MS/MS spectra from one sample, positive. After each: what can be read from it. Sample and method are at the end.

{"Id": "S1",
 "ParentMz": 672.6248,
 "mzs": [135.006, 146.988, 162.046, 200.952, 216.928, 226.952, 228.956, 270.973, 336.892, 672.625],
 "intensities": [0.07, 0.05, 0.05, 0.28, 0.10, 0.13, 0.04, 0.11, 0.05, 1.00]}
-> Likely inorganic or metal-containing ion. Observed at 9.7 min.

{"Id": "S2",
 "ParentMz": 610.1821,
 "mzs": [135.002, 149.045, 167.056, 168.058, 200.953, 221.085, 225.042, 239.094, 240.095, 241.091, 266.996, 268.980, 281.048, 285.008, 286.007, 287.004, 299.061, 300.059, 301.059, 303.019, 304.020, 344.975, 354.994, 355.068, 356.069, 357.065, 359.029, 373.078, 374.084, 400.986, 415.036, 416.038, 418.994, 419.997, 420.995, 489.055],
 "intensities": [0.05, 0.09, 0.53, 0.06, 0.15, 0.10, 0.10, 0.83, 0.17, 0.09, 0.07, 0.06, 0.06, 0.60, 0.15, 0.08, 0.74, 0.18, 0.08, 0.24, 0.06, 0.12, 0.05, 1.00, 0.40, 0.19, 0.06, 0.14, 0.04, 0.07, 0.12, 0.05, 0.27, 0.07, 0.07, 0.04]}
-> Likely siloxane background ion. Observed at 9.8 min.

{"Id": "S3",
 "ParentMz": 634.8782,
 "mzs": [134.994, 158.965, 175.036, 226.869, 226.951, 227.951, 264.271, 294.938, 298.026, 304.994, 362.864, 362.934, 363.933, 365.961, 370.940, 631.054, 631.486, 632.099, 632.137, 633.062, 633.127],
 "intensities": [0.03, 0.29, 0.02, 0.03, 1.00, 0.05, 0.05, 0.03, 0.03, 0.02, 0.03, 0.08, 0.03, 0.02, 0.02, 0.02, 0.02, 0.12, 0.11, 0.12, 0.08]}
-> Likely inorganic or metal-containing ion. This scan alone may not settle the call. Observed at 9.8 min.

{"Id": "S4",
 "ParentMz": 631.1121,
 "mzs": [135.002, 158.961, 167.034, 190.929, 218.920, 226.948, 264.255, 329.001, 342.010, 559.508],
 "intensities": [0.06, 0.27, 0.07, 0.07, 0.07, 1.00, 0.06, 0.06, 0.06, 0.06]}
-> Likely inorganic or metal-containing ion. Observed at 9.8 min.

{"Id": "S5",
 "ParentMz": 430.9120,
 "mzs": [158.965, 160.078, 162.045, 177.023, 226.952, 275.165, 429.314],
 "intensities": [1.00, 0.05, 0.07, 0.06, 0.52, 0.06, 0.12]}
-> Likely inorganic or metal-containing ion. Observed at 9.8 min.

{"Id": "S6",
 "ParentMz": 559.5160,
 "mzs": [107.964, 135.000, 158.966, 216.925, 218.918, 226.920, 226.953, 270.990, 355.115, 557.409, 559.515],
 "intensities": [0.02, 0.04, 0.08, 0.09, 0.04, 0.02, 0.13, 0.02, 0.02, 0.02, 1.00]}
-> Likely inorganic or metal-containing ion. Observed at 9.8 min.

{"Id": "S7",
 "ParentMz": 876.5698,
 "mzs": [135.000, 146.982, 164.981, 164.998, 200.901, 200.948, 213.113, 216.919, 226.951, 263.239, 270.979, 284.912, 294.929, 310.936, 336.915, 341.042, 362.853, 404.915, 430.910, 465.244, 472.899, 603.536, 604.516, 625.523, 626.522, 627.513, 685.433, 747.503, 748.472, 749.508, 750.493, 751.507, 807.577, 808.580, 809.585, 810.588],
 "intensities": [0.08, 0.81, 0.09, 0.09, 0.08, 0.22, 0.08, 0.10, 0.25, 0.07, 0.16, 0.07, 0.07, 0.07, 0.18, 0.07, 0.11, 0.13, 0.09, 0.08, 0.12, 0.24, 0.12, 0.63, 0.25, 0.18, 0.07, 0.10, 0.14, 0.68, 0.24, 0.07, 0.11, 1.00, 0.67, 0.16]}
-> Best ion formula, uncertain: C47H84NNaO10P+. This ion alone may not settle the call. Observed at 9.9 min.

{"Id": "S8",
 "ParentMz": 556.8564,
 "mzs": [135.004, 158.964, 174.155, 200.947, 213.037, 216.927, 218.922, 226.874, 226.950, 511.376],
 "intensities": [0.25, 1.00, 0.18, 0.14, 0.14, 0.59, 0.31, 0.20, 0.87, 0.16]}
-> Likely inorganic or metal-containing ion. Observed at 9.9 min.

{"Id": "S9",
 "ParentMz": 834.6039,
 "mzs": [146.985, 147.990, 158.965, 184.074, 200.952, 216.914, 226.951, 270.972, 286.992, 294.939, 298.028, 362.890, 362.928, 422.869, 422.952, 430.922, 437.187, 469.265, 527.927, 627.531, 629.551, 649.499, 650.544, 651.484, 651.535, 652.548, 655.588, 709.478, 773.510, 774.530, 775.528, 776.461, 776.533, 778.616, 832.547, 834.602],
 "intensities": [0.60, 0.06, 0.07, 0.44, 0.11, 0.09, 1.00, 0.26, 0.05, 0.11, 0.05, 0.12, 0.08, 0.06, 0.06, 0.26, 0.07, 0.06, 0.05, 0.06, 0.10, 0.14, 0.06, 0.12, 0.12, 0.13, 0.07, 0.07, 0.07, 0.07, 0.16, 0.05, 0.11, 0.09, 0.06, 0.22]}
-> The ion is C48H85NO8P+. This scan alone may not settle the call. Observed at 10.0 min.

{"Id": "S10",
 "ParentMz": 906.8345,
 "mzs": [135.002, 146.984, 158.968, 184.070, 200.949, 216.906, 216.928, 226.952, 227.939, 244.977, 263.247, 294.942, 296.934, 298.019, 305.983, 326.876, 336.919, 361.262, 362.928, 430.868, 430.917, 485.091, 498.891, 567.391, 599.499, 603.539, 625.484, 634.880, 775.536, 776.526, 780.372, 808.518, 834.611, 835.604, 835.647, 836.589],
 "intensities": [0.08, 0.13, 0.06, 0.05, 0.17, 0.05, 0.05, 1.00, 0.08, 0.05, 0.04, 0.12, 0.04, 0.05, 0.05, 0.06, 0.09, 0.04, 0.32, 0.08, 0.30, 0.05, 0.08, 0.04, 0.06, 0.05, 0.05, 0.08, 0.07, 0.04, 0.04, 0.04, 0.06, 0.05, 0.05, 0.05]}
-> Reads as salt cluster ion (C13H13O26Na14+). This scan alone may not settle the call. Observed at 10.1 min.

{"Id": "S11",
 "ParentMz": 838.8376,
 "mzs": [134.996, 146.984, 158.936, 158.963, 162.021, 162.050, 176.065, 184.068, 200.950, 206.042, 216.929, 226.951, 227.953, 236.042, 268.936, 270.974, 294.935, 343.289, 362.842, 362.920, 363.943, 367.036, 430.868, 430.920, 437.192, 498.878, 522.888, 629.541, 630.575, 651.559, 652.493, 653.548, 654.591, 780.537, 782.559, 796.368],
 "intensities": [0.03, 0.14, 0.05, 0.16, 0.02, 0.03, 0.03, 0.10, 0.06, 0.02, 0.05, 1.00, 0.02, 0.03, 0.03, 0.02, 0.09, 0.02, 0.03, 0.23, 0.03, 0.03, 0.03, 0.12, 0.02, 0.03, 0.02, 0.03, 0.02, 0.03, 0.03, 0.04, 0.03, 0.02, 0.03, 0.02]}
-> Reads as salt cluster ion (C12H8O20F6Na11+). Observed at 10.1 min.

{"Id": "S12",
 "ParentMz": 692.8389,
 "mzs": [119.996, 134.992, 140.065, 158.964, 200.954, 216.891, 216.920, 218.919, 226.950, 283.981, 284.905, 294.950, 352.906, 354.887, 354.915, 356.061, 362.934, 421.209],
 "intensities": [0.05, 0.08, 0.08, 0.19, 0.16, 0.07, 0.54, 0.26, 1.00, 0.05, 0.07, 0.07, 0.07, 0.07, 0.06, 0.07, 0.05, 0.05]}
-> Likely inorganic or metal-containing ion. Observed at 10.1 min.

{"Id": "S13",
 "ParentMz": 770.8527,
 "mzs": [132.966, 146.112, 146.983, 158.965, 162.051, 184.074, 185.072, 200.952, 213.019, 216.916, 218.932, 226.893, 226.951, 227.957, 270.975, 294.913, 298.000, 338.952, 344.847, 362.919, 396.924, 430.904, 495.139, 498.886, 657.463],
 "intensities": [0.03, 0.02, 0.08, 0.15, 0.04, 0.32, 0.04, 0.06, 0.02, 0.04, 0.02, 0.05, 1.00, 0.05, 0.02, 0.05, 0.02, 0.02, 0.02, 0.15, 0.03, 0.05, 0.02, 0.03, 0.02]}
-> Reads as salt cluster ion (C11H7O18F6Na10+). This scan alone may not settle the call. Observed at 10.2 min.

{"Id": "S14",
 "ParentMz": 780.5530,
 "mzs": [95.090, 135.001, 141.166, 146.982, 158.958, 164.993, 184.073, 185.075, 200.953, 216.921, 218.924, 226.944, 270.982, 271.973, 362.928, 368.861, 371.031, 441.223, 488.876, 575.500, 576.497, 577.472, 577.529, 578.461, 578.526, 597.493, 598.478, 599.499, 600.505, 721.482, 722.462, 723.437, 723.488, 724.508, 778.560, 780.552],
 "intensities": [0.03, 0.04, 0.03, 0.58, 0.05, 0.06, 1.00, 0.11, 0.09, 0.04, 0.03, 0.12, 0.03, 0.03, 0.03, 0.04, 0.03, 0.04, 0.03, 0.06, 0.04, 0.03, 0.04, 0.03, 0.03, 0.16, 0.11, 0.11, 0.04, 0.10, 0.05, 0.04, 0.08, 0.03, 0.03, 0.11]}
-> Best ion formula, uncertain: C42H80NNaO8P+. Observed at 10.2 min.

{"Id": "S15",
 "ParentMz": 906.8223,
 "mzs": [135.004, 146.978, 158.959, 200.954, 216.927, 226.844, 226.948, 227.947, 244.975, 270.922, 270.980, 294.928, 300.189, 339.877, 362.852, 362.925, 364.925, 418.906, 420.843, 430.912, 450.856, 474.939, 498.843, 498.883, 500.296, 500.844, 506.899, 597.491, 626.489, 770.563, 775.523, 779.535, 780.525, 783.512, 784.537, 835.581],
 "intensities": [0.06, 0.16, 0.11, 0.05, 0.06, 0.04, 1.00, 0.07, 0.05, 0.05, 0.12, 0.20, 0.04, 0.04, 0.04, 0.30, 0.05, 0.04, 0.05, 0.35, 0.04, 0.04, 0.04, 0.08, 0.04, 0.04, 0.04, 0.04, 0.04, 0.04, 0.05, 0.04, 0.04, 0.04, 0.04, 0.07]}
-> Reads as salt cluster ion (C13H13O26Na14+). This scan alone may not settle the call. Observed at 10.2 min.

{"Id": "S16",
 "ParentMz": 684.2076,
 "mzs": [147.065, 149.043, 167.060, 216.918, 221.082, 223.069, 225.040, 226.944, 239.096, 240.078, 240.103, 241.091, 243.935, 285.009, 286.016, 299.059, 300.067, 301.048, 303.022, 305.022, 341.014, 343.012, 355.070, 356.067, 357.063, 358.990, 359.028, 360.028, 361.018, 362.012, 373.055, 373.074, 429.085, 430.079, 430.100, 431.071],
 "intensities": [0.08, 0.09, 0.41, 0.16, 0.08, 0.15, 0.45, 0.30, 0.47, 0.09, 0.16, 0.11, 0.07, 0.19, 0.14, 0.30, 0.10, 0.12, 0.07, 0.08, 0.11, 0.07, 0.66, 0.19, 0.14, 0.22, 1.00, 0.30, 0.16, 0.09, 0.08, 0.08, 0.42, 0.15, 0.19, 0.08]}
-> Likely siloxane background ion. Observed at 10.3 min.

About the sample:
Source given for the study: animalia
MS platform: maXis
Preparation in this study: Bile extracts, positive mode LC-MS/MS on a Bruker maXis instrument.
Method: positive mode LC-MS/MS, maXis
Material: bile
Study: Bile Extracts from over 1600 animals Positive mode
